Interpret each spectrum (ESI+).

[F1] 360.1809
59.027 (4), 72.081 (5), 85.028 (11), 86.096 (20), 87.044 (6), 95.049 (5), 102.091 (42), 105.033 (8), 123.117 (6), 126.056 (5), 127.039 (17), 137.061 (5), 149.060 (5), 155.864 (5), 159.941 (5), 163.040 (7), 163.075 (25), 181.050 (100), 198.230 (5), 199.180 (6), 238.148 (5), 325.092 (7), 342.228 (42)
Tentative composition C20H26NO5+. A better scan would help confirm this. Elutes at 1.3 min.
Candidates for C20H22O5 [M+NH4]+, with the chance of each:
  Di(propylene glycol) dibenzoate, CC(COCC(C)OC(=O)c1ccccc1)OC(=O)c1ccccc1: 0.30
  2-(2-benzoyloxypropoxy)propyl benzoate, CC(COC(=O)c1ccccc1)OCC(C)OC(=O)c1ccccc1: 0.03
  other: 0.67
Assigned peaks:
  72.081 C4H10N+
  85.028 C4H5O2+
  86.096 C5H12N+
  87.044 C4H7O2+
  95.049 C6H7O+
  102.091 C5H12NO+
  105.033 C7H5O+
  123.117 C9H15+
  126.056 C6H8NO2+
  127.039 C6H7O3+
  149.060 C9H9O2+
  163.075 C10H11O2+ loss of C10H15NO3
  181.050 C9H9O4+ loss of C11H17NO

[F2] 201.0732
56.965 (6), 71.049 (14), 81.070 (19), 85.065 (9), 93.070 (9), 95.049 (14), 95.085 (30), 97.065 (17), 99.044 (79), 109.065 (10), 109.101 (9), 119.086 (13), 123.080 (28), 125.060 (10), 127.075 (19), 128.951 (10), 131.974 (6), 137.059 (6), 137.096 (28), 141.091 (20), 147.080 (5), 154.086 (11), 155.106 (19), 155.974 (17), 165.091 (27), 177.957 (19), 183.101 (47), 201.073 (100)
Likely inorganic or metal-containing ion. A better scan would help confirm this. Elutes at 1.3 min.

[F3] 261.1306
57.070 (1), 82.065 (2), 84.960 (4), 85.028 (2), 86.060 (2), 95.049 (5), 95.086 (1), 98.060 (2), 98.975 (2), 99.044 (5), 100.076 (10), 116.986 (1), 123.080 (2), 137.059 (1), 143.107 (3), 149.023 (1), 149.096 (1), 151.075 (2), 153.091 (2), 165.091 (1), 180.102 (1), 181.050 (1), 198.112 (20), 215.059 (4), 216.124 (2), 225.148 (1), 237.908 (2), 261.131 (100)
Ion formula C10H22NaO6+; adduct and structure open. This ion alone may not settle the call. Elutes at 1.3 min.

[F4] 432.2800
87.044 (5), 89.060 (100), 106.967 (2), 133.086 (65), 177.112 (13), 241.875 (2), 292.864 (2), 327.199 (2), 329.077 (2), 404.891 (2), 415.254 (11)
Likely Nonaethylene glycol, OCCOCCOCCOCCOCCOCCOCCOCCOCCO (C18H38O10, [M+NH4]+). Elutes at 1.3 min.
Candidates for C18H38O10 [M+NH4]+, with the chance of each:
  Nonaethylene glycol, OCCOCCOCCOCCOCCOCCOCCOCCOCCO: 0.88
  other: 0.12
Assigned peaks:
  87.044 C4H7O2+
  89.060 C4H9O2+
  133.086 C6H13O3+
  177.112 C8H17O4+
  415.254 C18H39O10+ loss of NH3

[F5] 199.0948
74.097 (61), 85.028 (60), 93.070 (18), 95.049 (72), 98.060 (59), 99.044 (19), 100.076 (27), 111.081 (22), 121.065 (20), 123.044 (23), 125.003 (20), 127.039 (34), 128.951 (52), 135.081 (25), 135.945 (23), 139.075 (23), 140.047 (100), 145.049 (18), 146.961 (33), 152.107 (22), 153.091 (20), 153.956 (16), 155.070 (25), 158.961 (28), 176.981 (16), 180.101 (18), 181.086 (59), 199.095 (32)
Precursor loses H2O to 181.086. By mass alone: 135.081 C9H11O+, 127.039 C6H7O3+, 111.081 C7H11O+, 99.044 C5H7O2+, 95.049 C6H7O+, 93.070 C7H9+, 85.028 C4H5O2+. Elutes at 1.3 min.

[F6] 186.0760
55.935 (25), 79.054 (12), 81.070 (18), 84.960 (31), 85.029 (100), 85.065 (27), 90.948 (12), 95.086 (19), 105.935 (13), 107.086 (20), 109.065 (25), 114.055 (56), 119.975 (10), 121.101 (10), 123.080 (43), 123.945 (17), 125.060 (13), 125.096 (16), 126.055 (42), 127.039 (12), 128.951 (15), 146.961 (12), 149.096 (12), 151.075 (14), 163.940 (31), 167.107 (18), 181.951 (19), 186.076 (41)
Tentative composition C8H12NO4+. Elutes at 1.3 min.
Assigned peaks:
  79.054 C6H7+ loss of C2H5NO4
  81.070 C6H9+ loss of C2H3NO4
  85.029 C4H5O2+ loss of C4H7NO2
  85.065 C5H9O+ loss of C3H3NO3
  95.086 C7H11+ loss of CHNO4
  109.065 C7H9O+ loss of CH3NO3
  114.055 C5H8NO2+ loss of C3H4O2
  125.060 C7H9O2+ loss of CH3NO2
  126.055 C6H8NO2+ loss of C2H4O2
  127.039 C6H7O3+ loss of C2H5NO
  186.076 C8H12NO4+ (precursor)

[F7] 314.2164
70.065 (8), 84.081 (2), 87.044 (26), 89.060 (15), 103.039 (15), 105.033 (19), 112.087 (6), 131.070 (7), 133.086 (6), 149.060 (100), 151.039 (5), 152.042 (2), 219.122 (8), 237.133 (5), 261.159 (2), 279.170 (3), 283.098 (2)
Tentative composition C13H32NO7+. A better scan would help confirm this. Elutes at 1.3 min.
Candidates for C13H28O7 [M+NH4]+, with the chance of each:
  hexaethylene glycol monomethyl ether, COCCOCCOCCOCCOCCOCCO: 0.29
  other: 0.71
Assigned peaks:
  87.044 C4H7O2+
  89.060 C4H9O2+
  103.039 C4H7O3+
  105.033 C7H5O+
  131.070 C6H11O3+ loss of C7H21NO4
  133.086 C6H13O3+ loss of C7H19NO4
  149.060 C9H9O2+ loss of C4H23NO5
  219.122 C10H19O5+ loss of C3H13NO2
  237.133 C10H21O6+ loss of C3H11NO

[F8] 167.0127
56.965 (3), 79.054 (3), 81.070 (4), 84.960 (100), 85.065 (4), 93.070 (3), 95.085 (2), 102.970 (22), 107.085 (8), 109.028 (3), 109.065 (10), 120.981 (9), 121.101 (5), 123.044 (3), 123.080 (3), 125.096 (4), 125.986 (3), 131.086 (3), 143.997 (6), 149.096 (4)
Likely inorganic or metal-containing ion. Elutes at 1.3 min.

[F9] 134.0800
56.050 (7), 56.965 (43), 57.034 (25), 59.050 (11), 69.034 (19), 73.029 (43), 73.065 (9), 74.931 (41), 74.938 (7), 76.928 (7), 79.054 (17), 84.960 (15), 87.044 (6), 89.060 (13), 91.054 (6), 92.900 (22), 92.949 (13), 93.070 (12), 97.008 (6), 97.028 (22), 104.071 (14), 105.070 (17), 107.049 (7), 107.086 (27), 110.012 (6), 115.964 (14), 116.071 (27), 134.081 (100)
Precursor loses H2O to 116.071, CH2O to 104.071, CH3NO to 89.060. By mass alone: 116.071 C5H10NO2+, 104.071 C4H10NO2+, 89.060 C4H9O2+, 87.044 C4H7O2+, 73.065 C4H9O+, 73.029 C3H5O2+, 59.050 C3H7O+, 57.034 C3H5O+, 56.050 C3H6N+. Often a marker: 89.060 (polyethylene glycol unit); isomers are possible. Elutes at 1.3 min.

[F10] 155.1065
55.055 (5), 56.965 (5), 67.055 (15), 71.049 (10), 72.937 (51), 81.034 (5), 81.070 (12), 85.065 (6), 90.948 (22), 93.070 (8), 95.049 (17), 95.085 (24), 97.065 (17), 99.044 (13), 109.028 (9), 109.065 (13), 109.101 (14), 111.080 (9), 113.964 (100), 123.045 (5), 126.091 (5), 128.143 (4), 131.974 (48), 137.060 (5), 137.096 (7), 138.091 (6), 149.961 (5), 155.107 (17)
Likely formula C9H14O2 ([M+H]+, ion C9H15O2+). Some main peaks are unassigned, so the spectrum may be mixed. Elutes at 1.3 min.

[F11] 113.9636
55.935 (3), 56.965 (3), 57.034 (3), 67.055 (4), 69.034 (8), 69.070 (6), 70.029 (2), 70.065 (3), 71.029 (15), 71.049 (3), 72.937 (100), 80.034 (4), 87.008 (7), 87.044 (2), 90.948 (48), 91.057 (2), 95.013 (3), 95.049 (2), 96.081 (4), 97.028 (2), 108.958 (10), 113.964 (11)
Likely iron adduct ion: FeC2H4NO+. Elutes at 1.3 min.

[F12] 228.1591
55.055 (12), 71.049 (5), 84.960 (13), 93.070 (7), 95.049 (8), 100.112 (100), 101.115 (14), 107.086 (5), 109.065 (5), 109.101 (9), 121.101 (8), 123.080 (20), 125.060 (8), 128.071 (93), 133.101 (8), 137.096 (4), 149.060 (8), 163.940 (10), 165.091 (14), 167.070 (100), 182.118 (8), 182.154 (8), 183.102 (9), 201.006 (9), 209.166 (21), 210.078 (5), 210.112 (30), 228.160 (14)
Ion formula C12H22NO3+; adduct and structure open. Elutes at 1.3 min.
Assigned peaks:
  55.055 C4H7+ loss of C8H15NO3
  71.049 C4H7O+ loss of C8H15NO2
  93.070 C7H9+ loss of C5H13NO3
  95.049 C6H7O+ loss of C6H15NO2
  100.112 C6H14N+ loss of C6H8O3
  107.086 C8H11+ loss of C4H11NO3
  109.065 C7H9O+ loss of C5H13NO2
  109.101 C8H13+ loss of C4H9NO3
  121.101 C9H13+ loss of C3H9NO3
  123.080 C8H11O+ loss of C4H11NO2
  125.060 C7H9O2+ loss of C5H13NO
  128.071 C6H10NO2+ loss of C6H12O
  133.101 C10H13+ loss of C2H9NO3
  137.096 C9H13O+ loss of C3H9NO2
  165.091 C10H13O2+ loss of C2H9NO
  182.118 C10H16NO2+ loss of C2H6O
  182.154 C11H20NO+ loss of CH2O2
  183.102 C10H15O3+ loss of C2H7N
  228.160 C12H22NO3+ (precursor)

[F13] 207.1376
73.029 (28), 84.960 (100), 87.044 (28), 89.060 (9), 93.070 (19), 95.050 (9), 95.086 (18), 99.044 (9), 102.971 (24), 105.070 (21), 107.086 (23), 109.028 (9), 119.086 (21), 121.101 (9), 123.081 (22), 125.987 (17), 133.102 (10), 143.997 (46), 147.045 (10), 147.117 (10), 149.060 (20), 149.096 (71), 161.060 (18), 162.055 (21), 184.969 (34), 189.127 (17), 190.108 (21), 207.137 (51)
Ion formula C13H19O2+; adduct and structure open. Elutes at 1.3 min.
Assigned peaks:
  73.029 C3H5O2+ loss of C10H14
  87.044 C4H7O2+ loss of C9H12
  93.070 C7H9+ loss of C6H10O2
  95.050 C6H7O+ loss of C7H12O
  95.086 C7H11+ loss of C6H8O2
  99.044 C5H7O2+ loss of C8H12
  105.070 C8H9+ loss of C5H10O2
  107.086 C8H11+ loss of C5H8O2
  109.028 C6H5O2+ loss of C7H14
  119.086 C9H11+ loss of C4H8O2
  121.101 C9H13+ loss of C4H6O2
  123.081 C8H11O+ loss of C5H8O
  133.102 C10H13+ loss of C3H6O2
  147.117 C11H15+ loss of C2H4O2
  149.060 C9H9O2+ loss of C4H10
  149.096 C10H13O+ loss of C3H6O
  189.127 C13H17O+ loss of H2O
  207.137 C13H19O2+ (precursor)

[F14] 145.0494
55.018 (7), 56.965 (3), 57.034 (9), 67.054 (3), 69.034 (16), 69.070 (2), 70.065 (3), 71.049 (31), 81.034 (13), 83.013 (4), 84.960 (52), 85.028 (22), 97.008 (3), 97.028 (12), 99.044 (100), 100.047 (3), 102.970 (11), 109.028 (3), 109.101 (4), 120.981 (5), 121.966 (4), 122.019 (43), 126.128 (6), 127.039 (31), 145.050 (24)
Tentative composition C6H9O4+. Elutes at 1.4 min.
Assigned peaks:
  55.018 C3H3O+ loss of C3H6O3
  57.034 C3H5O+ loss of C3H4O3
  69.034 C4H5O+ loss of C2H4O3
  71.049 C4H7O+ loss of C2H2O3
  81.034 C5H5O+ loss of CH2O2 + H2O
  83.013 C4H3O2+ loss of C2H6O2
  85.028 C4H5O2+ loss of C2H4O2
  97.028 C5H5O2+ loss of CH4O2
  99.044 C5H7O2+ loss of CH2O2
  127.039 C6H7O3+ loss of H2O
  145.050 C6H9O4+ (precursor)

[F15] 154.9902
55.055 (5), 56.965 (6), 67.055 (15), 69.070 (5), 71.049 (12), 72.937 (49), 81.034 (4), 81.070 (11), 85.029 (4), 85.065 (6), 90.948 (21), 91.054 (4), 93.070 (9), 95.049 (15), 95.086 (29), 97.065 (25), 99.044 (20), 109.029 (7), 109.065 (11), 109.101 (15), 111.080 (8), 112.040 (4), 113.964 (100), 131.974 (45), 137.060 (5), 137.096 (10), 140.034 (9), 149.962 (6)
Likely iron adduct ion: FeC4H7N2O+. Elutes at 1.4 min.

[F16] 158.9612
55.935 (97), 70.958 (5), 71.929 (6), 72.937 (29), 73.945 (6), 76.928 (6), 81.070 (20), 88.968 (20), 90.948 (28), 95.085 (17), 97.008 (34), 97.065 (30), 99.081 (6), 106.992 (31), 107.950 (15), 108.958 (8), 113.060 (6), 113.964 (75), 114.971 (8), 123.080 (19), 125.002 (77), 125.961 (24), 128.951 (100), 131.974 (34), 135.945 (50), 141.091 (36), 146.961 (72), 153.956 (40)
Likely inorganic or metal-containing ion. Elutes at 1.4 min.

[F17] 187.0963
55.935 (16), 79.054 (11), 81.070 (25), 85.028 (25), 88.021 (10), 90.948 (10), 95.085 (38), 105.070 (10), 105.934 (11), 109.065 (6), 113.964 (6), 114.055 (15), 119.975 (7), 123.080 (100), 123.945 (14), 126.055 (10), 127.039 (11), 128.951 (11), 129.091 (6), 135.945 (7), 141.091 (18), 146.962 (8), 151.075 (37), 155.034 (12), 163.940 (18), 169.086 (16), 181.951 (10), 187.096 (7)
Likely formula C9H14O4 ([M+H]+, ion C9H15O4+). Elutes at 1.4 min.
Assigned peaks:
  79.054 C6H7+ loss of C3H8O4
  81.070 C6H9+ loss of C3H6O4
  85.028 C4H5O2+ loss of C5H10O2
  95.085 C7H11+ loss of C2H4O4
  105.070 C8H9+ loss of CH6O4
  109.065 C7H9O+ loss of C2H6O3
  123.080 C8H11O+ loss of CH2O2 + H2O
  127.039 C6H7O3+ loss of C3H8O
  129.091 C7H13O2+ loss of C2H2O2
  141.091 C8H13O2+ loss of CH2O2
  151.075 C9H11O2+ loss of 2 H2O
  169.086 C9H13O3+ loss of H2O
  187.096 C9H15O4+ (precursor)

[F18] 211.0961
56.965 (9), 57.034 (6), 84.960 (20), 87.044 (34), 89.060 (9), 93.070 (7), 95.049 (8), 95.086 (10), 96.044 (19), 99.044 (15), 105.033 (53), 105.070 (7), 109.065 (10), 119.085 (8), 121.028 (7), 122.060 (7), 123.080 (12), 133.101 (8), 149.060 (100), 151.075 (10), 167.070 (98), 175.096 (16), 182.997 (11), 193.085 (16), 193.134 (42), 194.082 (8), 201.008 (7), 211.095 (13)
Likely formula C11H14O4 ([M+H]+, ion C11H15O4+). A better scan would help confirm this. Elutes at 1.4 min.
Candidates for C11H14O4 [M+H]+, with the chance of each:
  2-(2-Hydroxyethoxy)ethyl benzoate, O=C(OCCOCCO)c1ccccc1: 0.16
  other: 0.84
Assigned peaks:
  57.034 C3H5O+ loss of C8H10O3
  87.044 C4H7O2+ loss of C7H8O2
  89.060 C4H9O2+ loss of C7H6O2
  93.070 C7H9+ loss of C4H6O4
  95.049 C6H7O+ loss of C5H8O3
  95.086 C7H11+ loss of C4H4O4
  99.044 C5H7O2+ loss of C6H8O2
  105.033 C7H5O+ loss of C4H10O3
  105.070 C8H9+ loss of C3H6O4
  109.065 C7H9O+ loss of C4H6O3
  119.085 C9H11+ loss of C2H4O4
  121.028 C7H5O2+ loss of C4H10O2
  123.080 C8H11O+ loss of C3H4O3
  133.101 C10H13+ loss of CH2O4
  149.060 C9H9O2+ loss of C2H6O2
  151.075 C9H11O2+ loss of C2H4O2
  167.070 C9H11O3+ loss of C2H4O
  211.095 C11H15O4+ (precursor)

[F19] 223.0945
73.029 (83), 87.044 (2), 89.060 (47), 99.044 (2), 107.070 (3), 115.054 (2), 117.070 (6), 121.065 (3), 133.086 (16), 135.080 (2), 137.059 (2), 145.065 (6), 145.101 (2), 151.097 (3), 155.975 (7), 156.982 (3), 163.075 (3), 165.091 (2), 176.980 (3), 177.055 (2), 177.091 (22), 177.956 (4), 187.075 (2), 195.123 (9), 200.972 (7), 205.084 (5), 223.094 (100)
Tentative composition C10H16NaO4+. This ion alone may not settle the call. Elutes at 1.4 min.
Assigned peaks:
  73.029 C3H5O2+ loss of C7H11NaO2
  89.060 C4H9O2+ loss of C6H7NaO2
  107.070 C4H11O3+ loss of C6H5NaO
  117.070 C9H9+ loss of CH7NaO4
  133.086 C6H13O3+ loss of C4H3NaO
  145.065 C10H9O+ loss of H7NaO3
  205.084 C10H14NaO3+ loss of H2O
  223.094 C10H16NaO4+ (precursor)

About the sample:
Source given for the study: environmental samples
Acquired on: Q Exactive
Preparation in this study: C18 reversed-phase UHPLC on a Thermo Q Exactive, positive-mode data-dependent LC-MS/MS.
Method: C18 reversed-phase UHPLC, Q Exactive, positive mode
Data set: EMP 500 Metabolomics
Keywords: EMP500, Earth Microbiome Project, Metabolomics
